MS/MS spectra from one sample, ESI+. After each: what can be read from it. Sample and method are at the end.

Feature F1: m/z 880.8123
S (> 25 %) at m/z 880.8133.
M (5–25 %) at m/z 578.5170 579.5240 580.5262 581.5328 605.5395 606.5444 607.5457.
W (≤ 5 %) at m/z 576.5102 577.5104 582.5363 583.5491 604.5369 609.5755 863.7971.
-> Best ion formula, uncertain: C55H108NO6+. What was isolated is the M+2 isotope of that ion. Confidence 0.64. Retention 639 s.

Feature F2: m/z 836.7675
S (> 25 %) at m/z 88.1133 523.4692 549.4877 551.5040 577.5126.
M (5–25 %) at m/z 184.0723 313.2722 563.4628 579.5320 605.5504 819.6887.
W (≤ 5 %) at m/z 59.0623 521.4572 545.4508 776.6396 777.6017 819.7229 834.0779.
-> The ion is C52H102NO6+. Confidence 0.99. Retention 591 s.
Peak formulas, by exact mass: 605.5504 = C39H73O4+; 579.5320 = C37H71O4+; 551.5040 = C35H67O4+; 549.4877 = C35H65O4+; 523.4692 = C33H63O4+; 313.2722 = C19H37O3+

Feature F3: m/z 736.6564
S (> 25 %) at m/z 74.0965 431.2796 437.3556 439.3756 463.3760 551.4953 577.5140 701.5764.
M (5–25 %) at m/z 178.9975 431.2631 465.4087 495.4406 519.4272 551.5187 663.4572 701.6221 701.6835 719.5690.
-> Precursor loses H2O + NH3 to 701.6221. Low-mass fragments fit 74.0965 C4H12N+. No confident formula. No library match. Retention 568 s.

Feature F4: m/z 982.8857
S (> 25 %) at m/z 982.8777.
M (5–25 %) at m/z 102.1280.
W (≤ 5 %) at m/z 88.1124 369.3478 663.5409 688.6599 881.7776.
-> Best ion formula, uncertain: C63H116NO6+. Likely class: Glycerolipids. Confidence 0.72. Retention 620 s.

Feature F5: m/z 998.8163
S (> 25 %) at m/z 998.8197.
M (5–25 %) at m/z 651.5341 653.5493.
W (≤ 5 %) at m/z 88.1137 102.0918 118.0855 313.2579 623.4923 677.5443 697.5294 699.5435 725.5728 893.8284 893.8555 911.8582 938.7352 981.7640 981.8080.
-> Best ion formula, uncertain: C65H108NO6+. Confidence 0.69. Retention 617 s.
Peak formulas, by exact mass: 998.8197 = precursor; 981.8080 = C65H107NO5+•; 653.5493 = C43H73O4+; 651.5341 = C43H71O4+

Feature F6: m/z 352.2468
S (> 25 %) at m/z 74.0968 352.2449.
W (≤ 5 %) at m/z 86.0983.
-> Best ion formula, uncertain: C20H34NO4+. This scan alone may not settle the call. Confidence 0.87. Retention 575 s.
Peak formulas, by exact mass: 352.2449 = precursor; 74.0968 = C4H12N+

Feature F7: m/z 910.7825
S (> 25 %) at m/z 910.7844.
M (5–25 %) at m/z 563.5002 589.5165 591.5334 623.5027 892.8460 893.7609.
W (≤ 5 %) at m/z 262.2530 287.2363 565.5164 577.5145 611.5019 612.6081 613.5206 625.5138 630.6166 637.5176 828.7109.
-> The ion is C58H104NO6+. Likely class: Glycerolipids. Confidence 0.99. Retention 618 s.
Peak formulas, by exact mass: 910.7844 = precursor; 893.7609 = C58H101O6+ loss of NH3; 828.7109 = C52H94NO6+ loss of C6H10; 637.5176 = C42H69O4+; 630.6166 = C42H80NO2+; 623.5027 = C41H67O4+; 613.5206 = C40H69O4+; 612.6081 = C42H78NO+; 611.5019 = C40H67O4+; 591.5334 = C38H71O4+; 589.5165 = C38H69O4+; 577.5145 = C37H69O4+; 565.5164 = C36H69O4+; 563.5002 = C36H67O4+; 287.2363 = C20H31O+; 262.2530 = C18H32N+

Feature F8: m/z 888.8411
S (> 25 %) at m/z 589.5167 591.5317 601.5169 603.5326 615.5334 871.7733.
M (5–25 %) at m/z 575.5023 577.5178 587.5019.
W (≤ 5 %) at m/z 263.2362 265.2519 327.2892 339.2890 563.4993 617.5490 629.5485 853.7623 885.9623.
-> No confident formula. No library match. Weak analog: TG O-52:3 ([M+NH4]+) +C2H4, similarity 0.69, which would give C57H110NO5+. Retention 631 s.

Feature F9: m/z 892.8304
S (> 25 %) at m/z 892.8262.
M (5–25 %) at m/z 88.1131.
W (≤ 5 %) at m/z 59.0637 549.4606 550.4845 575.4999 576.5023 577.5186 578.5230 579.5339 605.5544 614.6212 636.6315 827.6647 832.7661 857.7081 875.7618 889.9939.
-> The ion is C56H110NO6+. This scan alone may not settle the call. Retention 621 s.

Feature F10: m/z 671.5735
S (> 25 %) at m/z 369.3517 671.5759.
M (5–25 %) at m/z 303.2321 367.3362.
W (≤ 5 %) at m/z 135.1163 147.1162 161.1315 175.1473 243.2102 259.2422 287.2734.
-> Likely the lipid CE 20:5 (C47H74O2, [M+H]+). Confidence 0.75. Retention 550 s.
Peak formulas, by exact mass: 671.5759 = precursor; 369.3517 = C27H45+; 367.3362 = C27H43+; 303.2321 = C20H31O2+; 161.1315 = C12H17+

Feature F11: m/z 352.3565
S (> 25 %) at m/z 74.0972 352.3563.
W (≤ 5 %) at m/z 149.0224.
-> Low-mass fragments fit 74.0972 C4H12N+. Tentative formulas, best first: C23H46NO+, score 0.83. Top candidate: [M+H]+ of C23H45NO. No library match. Retention 585 s.

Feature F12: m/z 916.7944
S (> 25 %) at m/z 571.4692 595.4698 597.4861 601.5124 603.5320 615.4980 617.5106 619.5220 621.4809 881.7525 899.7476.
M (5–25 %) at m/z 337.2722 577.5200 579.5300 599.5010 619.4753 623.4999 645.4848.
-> C57H106NO7+; most likely C57H102O7 as [M+NH4]+. No structure assigned. Retention 579 s.

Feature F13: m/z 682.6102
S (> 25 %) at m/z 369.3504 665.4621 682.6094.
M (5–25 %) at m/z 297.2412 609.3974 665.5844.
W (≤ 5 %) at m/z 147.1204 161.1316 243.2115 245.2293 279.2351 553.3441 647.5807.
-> Likely the lipid CE 18:2;O (C45H76O3, [M+NH4]+). This scan alone may not settle the call. Confidence 0.86. Retention 580 s.
Peak formulas, by exact mass: 682.6094 = precursor; 665.5844 = C45H77O3+ loss of NH3; 369.3504 = C27H45+; 297.2412 = C18H33O3+

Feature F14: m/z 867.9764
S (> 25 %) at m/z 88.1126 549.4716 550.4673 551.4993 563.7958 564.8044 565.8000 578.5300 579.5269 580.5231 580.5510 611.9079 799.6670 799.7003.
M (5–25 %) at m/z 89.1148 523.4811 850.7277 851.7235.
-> Low-mass fragments fit 88.1126 C5H14N+. No confident formula. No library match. Retention 603 s.

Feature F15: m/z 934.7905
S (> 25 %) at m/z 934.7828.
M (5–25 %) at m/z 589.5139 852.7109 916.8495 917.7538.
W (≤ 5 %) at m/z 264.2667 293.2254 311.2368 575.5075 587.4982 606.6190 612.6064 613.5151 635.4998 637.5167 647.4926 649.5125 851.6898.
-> The ion is C60H104NO6+. Retention 609 s.

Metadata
This injection: material: pooled human plasma standard; method: QTOF positive mode; run type: standard
Data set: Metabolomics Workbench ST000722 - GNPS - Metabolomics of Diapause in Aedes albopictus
Keywords: Metabolomics Workbench, ST000722, MS analysis
